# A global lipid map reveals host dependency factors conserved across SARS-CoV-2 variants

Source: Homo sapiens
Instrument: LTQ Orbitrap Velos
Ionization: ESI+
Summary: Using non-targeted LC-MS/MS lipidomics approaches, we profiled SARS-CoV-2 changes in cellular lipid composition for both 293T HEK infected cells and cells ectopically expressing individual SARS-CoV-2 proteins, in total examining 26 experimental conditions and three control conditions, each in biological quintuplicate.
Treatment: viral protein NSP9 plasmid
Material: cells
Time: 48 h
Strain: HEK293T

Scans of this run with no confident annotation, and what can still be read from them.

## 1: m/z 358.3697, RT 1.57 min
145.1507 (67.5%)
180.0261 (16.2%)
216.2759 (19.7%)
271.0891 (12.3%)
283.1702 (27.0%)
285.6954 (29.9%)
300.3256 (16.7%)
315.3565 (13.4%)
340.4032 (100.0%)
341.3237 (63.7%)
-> Tentative composition C22H48NO2+. A better scan would help confirm this. Much of the strong signal is not assigned to this ion.

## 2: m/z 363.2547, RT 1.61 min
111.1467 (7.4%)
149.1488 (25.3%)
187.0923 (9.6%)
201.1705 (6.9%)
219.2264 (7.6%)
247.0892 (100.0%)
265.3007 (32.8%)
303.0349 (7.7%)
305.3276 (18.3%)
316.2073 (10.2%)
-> Tentative composition C22H35O4+. A better scan would help confirm this. Much of the strong signal is not assigned to this ion.

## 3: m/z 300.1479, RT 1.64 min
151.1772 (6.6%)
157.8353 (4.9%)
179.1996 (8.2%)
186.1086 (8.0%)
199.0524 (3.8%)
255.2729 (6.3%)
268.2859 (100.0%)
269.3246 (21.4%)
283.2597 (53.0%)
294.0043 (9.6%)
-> Tentative composition C14H23ClN3O2+. A better scan would help confirm this. Much of the strong signal is not assigned to this ion.

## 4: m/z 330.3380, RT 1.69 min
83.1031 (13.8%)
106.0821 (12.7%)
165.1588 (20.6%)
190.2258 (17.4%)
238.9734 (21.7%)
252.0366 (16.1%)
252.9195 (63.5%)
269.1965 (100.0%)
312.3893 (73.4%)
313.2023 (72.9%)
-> Tentative composition C20H44NO2+. A better scan would help confirm this. Much of the strong signal is not assigned to this ion.

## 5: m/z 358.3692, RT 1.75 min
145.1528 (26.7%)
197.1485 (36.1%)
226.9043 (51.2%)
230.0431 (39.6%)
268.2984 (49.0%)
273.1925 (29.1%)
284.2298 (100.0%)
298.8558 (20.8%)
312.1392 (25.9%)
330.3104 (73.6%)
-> Tentative composition C22H48NO2+. A better scan would help confirm this. Much of the strong signal is not assigned to this ion.

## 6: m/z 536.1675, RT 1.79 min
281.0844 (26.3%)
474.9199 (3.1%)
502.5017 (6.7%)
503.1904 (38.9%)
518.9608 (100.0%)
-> Likely siloxane background ion. A better scan would help confirm this.

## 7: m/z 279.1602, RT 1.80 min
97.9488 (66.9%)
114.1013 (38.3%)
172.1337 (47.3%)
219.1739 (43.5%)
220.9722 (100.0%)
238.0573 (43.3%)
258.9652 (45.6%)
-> Tentative composition C16H23O4+. A better scan would help confirm this.

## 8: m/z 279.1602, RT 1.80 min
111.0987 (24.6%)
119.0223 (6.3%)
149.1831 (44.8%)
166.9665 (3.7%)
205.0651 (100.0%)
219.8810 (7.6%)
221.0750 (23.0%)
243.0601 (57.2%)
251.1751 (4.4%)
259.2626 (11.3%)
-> Tentative composition C16H23O4+. A better scan would help confirm this. Much of the strong signal is not assigned to this ion.

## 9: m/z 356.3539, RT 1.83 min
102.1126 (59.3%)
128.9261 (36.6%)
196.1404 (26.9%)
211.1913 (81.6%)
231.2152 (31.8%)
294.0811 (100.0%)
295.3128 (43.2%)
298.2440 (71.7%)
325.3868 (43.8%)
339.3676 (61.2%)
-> Tentative composition C22H46NO2+. A better scan would help confirm this. Much of the strong signal is not assigned to this ion.

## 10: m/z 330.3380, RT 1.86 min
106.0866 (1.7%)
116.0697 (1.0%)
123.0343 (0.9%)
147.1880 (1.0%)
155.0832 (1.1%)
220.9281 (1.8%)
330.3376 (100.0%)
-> Tentative composition C20H44NO2+.

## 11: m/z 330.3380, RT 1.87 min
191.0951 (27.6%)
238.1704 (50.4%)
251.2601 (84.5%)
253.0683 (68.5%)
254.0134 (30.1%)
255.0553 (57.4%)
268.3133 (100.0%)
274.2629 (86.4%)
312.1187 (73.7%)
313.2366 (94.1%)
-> Tentative composition C20H44NO2+. Much of the strong signal is not assigned to this ion.

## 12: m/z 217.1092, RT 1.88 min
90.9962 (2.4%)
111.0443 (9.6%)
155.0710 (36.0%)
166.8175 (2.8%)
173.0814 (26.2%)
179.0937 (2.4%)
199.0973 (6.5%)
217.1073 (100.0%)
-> Low-mass fragments fit 173.0814 C8H13O4+, 155.0710 C8H11O3+, 111.0443 C6H7O2+.

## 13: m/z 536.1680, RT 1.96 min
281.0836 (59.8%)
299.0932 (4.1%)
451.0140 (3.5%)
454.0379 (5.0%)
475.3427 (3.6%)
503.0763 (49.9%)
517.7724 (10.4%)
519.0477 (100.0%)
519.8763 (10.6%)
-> Likely siloxane background ion. A better scan would help confirm this.

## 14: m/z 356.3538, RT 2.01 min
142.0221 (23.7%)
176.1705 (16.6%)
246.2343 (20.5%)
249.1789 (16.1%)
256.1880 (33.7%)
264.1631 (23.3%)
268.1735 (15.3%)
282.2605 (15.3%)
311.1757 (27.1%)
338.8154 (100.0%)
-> Tentative composition C22H46NO2+. A better scan would help confirm this. Much of the strong signal is not assigned to this ion.

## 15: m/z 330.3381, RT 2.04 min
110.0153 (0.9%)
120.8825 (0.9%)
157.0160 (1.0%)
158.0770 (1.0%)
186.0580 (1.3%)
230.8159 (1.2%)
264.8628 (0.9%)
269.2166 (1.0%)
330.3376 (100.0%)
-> Tentative composition C20H44NO2+. A better scan would help confirm this.

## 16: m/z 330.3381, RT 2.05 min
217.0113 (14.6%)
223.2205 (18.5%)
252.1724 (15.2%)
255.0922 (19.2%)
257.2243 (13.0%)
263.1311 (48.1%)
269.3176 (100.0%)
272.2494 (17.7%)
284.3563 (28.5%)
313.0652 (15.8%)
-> Tentative composition C20H44NO2+. A better scan would help confirm this. Much of the strong signal is not assigned to this ion.

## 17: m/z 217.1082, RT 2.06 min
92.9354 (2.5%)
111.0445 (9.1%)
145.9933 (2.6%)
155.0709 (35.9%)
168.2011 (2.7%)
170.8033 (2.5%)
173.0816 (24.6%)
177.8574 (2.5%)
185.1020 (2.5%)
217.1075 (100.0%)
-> Ranked ion formulas (unconfirmed): C10H17O5+, score 0.28. Low-mass fragments fit 173.0816 C8H13O4+, 155.0709 C8H11O3+, 111.0445 C6H7O2+.

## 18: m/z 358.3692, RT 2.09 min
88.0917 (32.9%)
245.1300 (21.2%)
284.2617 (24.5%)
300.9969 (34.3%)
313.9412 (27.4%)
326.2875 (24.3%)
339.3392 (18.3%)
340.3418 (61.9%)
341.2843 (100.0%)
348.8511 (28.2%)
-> Tentative composition C22H48NO2+. Much of the strong signal is not assigned to this ion.

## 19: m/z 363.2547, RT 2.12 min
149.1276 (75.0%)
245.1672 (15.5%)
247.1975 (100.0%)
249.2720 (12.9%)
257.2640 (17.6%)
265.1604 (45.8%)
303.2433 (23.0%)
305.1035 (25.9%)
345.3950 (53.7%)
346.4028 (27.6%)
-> Tentative composition C22H35O4+. A better scan would help confirm this. Much of the strong signal is not assigned to this ion.

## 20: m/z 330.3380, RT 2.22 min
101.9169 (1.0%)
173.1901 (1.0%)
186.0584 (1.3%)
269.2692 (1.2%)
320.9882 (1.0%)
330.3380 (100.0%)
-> Tentative composition C20H44NO2+.

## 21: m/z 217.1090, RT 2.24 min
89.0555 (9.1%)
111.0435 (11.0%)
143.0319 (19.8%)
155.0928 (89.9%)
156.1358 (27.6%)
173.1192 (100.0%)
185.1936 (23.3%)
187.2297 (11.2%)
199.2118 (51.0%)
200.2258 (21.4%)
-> Precursor loses CO2 to 173.1192.

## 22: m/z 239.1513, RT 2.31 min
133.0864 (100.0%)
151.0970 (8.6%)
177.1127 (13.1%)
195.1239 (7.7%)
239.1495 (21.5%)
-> Low-mass fragments fit 151.0970 C6H15O4+, 133.0864 C6H13O3+. Possible markers: 133.0864 (polyethylene glycol unit).

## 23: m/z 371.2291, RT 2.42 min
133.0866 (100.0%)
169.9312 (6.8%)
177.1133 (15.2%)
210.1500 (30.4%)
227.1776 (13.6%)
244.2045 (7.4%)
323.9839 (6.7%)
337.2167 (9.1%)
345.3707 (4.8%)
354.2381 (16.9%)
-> The ion is C16H35O9+. A better scan would help confirm this.

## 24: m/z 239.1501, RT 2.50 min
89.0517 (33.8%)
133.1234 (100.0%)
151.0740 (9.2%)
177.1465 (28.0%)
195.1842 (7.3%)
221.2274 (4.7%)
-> Likely pentaethylene glycol, OCCOCCOCCOCCOCCO (C10H22O6, [M+H]+). Likely class: Organooxygen compounds. A better scan would help confirm this.
Chance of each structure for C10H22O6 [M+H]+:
pentaethylene glycol, OCCOCCOCCOCCOCCO, p=0.87
something else, p=0.13

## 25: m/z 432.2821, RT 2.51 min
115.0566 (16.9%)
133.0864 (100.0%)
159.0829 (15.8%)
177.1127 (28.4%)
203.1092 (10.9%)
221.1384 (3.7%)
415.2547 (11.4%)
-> Likely Nonaethylene glycol, OCCOCCOCCOCCOCCOCCOCCOCCOCCO (C18H38O10, [M+NH4]+). Likely class: Organooxygen compounds.
Chance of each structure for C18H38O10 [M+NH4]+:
Nonaethylene glycol, OCCOCCOCCOCCOCCOCCOCCOCCOCCO, p=0.90
something else, p=0.10

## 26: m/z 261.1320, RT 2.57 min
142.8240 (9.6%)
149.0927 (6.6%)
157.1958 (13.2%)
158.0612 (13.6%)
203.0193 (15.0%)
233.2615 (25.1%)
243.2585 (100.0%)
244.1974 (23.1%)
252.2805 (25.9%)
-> Tentative composition C10H22NaO6+. A better scan would help confirm this. Much of the strong signal is not assigned to this ion.

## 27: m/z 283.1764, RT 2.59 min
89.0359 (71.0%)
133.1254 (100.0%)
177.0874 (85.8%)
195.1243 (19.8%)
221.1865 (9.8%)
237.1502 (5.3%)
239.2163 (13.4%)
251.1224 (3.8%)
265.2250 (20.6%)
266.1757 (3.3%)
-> The ion is C12H27O7+. A better scan would help confirm this. Much of the strong signal is not assigned to this ion.

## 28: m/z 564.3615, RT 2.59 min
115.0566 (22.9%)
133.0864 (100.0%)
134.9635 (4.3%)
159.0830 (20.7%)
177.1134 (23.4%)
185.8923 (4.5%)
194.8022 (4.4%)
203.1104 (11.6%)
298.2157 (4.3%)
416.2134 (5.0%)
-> Likely dodecaethylene glycol, OCCOCCOCCOCCOCCOCCOCCOCCOCCOCCOCCOCCO (C24H50O13, [M+NH4]+).
Chance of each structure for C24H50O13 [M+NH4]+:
dodecaethylene glycol, OCCOCCOCCOCCOCCOCCOCCOCCOCCOCCOCCOCCO, p=0.74
something else, p=0.26

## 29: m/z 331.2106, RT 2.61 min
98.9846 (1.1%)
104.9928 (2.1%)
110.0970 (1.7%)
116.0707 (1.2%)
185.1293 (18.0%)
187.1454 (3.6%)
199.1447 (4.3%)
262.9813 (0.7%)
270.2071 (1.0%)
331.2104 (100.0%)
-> Low-mass fragments fit 116.0707 C5H10NO2+, 110.0970 C7H12N+.

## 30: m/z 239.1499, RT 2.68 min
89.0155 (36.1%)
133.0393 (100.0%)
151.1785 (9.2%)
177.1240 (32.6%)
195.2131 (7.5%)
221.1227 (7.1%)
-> The ion is C10H23O6+. A better scan would help confirm this. Much of the strong signal is not assigned to this ion.
